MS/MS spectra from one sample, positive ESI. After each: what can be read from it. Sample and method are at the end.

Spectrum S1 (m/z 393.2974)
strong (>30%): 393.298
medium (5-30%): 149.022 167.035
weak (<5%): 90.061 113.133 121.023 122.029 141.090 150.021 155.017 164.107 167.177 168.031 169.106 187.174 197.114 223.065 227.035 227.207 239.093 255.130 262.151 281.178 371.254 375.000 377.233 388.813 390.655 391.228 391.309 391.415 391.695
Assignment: Best ion formula, uncertain: C24H41O4+. This scan alone may not settle the call. Observed at 7.2 min.

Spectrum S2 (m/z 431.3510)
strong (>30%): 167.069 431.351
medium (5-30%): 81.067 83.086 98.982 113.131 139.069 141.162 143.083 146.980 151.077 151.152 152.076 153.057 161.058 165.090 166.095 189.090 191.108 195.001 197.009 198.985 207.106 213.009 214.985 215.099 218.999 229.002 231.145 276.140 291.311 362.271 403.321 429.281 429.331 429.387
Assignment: Best ion formula, uncertain: C28H47O3+. Observed at 7.4 min.

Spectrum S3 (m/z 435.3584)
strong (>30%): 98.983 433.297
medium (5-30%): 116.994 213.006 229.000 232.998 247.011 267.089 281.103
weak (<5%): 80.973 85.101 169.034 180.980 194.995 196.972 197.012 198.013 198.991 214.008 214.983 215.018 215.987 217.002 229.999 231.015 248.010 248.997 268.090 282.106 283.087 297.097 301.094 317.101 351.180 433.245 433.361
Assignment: Tentatively Tris(2-ethylhexyl)phosphate, CCCCC(CC)COP(=O)(OCC(CC)CCCC)OCC(CC)CCCC (C24H51O4P, [M+H]+). Class: Organic phosphoric acids and derivatives. (p = 0.63). Observed at 7.7 min.
Structure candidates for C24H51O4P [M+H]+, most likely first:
  63% Tris(2-ethylhexyl)phosphate, CCCCC(CC)COP(=O)(OCC(CC)CCCC)OCC(CC)CCCC
  8% dodecyl dihexyl phosphate, CCCCCCCCCCCCOP(=O)(OCCCCCC)OCCCCCC
  6% trioctyl phosphate, CCCCCCCCOP(=O)(OCCCCCCCC)OCCCCCCCC
  3% didodecyl hydrogen phosphate, CCCCCCCCCCCCOP(=O)(O)OCCCCCCCCCCCC
  20% not listed
Annotated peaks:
  98.983: H4O4P+

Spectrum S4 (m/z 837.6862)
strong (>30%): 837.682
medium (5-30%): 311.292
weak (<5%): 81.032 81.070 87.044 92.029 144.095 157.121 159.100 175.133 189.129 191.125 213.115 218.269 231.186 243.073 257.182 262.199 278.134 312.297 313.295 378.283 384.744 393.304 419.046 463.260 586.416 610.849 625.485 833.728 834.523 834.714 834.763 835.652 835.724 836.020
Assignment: By mass alone: 87.044 C4H7O2+, 81.070 C6H9+. Observed at 7.4 min.

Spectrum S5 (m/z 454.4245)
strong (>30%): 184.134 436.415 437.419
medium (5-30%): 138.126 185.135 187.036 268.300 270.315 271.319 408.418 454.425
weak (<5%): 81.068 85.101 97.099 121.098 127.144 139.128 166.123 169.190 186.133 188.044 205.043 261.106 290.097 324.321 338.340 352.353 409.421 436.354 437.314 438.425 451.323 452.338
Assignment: Ion formula C28H56NO3+; adduct and structure open. This scan alone may not settle the call. (p = 0.93). Observed at 7.2 min.
Annotated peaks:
  85.101: C6H13+
  184.134: C10H18NO2+
  268.300: C18H38N+ (C10H18O3 lost)
  270.315: C18H40N+ (C10H16O3 lost)
  408.418: C27H54NO+ (CH2O2 lost)
  436.415: C28H54NO2+ (H2O lost)
  454.425: C28H56NO3+ (precursor)

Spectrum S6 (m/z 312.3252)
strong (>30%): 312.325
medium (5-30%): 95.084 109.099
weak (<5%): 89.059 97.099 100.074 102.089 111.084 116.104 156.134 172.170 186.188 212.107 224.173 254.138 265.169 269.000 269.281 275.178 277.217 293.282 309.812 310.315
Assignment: Best ion formula, uncertain: C20H42NO+. Observed at 7.4 min.

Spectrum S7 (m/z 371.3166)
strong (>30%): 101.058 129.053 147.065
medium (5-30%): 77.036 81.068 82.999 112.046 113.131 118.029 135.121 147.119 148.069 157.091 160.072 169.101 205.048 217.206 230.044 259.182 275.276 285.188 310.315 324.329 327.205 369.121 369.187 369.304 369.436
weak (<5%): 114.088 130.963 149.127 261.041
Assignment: Ion formula C22H43O4+; adduct and structure open. Some main peaks are unassigned, so the spectrum may be mixed. Observed at 7.8 min.

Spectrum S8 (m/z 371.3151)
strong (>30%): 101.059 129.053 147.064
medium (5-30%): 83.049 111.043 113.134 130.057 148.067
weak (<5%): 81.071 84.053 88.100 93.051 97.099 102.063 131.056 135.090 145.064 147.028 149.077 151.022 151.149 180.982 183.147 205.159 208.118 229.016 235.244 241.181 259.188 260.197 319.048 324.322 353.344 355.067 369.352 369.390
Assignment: [M+H]+ of C22H42O4, probably Di(2-ethylhexyl) adipate, CCCCC(CC)COC(=O)CCCCC(=O)OCC(CC)CCCC. Class: Fatty Acyls. (p = 0.84). Observed at 7.1 min.
Structure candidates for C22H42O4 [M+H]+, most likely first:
  84% Di(2-ethylhexyl) adipate, CCCCC(CC)COC(=O)CCCCC(=O)OCC(CC)CCCC
  16% not listed
Annotated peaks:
  83.049: C5H7O+
  101.059: C5H9O2+
  111.043: C6H7O2+
  147.064: C6H11O4+

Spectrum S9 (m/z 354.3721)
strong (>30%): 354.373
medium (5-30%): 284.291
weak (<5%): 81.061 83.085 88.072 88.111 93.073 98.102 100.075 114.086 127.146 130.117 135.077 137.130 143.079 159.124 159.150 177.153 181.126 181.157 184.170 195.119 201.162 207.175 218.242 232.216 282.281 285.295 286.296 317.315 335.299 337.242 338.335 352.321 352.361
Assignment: Ion formula C23H48NO+; adduct and structure open. This scan alone may not settle the call. Observed at 7.8 min.

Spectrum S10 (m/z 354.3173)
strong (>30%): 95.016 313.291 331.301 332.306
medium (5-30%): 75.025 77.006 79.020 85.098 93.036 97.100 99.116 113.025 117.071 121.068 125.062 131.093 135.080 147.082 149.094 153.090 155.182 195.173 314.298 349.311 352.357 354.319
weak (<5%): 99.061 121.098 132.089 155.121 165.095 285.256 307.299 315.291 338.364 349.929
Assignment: By mass alone: 99.116 C7H15+, 97.100 C7H13+. Observed at 7.2 min.

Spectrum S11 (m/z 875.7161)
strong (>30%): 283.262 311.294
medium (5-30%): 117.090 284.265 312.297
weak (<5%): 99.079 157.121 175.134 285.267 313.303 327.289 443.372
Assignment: [M+H]+ of C50H98O11; a weak lead is CCCCCCCCCCCCCCCCCC(=O)OCCOCCOCCOCCOCCOCCOCCOCCOC(=O)CCCCCCCCCCCCCCC or something close to it. (p = 0.51). Observed at 7.4 min.
Structure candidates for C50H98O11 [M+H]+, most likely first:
  40% CCCCCCCCCCCCCCCCCC(=O)OCCOCCOCCOCCOCCOCCOCCOCCOC(=O)CCCCCCCCCCCCCCC
  60% not listed
Annotated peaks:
  117.090: C6H13O2+
  283.262: C18H35O2+
  311.294: C20H39O2+

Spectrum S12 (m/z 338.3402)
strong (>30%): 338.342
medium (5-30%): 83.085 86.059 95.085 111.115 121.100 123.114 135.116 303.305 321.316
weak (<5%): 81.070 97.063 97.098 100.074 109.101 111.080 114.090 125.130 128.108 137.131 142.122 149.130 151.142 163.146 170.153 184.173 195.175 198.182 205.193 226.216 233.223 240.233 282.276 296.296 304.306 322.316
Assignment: A weak lead: FA 22:1 amide, C22H43NO, [M+H]+. (p = 0.70). Observed at 7.3 min.
Annotated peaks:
  81.070: C6H9+
  83.085: C6H11+
  86.059: C4H8NO+
  95.085: C7H11+
  109.101: C8H13+
  111.080: C7H11O+
  114.090: C6H12NO+
  135.116: C10H15+
  142.122: C8H16NO+ (C14H28 lost)
  170.153: C10H20NO+ (C12H24 lost)
  195.175: C13H23O+ (C9H21N lost)
  226.216: C14H28NO+ (C8H16 lost)
  240.233: C15H30NO+ (C7H14 lost)
  296.296: C19H38NO+ (C3H6 lost)
  303.305: C22H39+ (H2O + NH3 lost)
  321.316: C22H41O+ (NH3 lost)
  338.342: C22H44NO+ (precursor)

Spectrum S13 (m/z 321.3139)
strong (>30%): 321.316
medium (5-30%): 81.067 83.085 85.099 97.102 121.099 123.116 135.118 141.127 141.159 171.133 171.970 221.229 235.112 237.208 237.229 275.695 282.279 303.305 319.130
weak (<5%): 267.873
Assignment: Best ion formula, uncertain: C22H41O+. This scan alone may not settle the call. Observed at 7.3 min.

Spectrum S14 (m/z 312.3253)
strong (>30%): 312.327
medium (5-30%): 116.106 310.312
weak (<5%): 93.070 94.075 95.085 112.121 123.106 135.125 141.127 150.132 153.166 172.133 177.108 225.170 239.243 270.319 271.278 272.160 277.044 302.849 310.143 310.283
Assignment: Best ion formula, uncertain: C20H42NO+. Observed at 7.1 min.

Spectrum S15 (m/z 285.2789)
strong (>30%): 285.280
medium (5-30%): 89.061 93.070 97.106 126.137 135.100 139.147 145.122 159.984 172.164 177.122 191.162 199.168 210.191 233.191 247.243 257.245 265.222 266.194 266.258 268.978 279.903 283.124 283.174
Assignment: Best ion formula, uncertain: C18H37O2+. Observed at 7.3 min.

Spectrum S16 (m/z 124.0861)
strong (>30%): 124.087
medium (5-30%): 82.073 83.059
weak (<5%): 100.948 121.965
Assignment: Best ion formula, uncertain: C6H10N3+. This scan alone may not settle the call. Observed at 7.8 min.

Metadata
Instrument: maXis
Sample: run type: blank
Data set: AMG 500 09202016
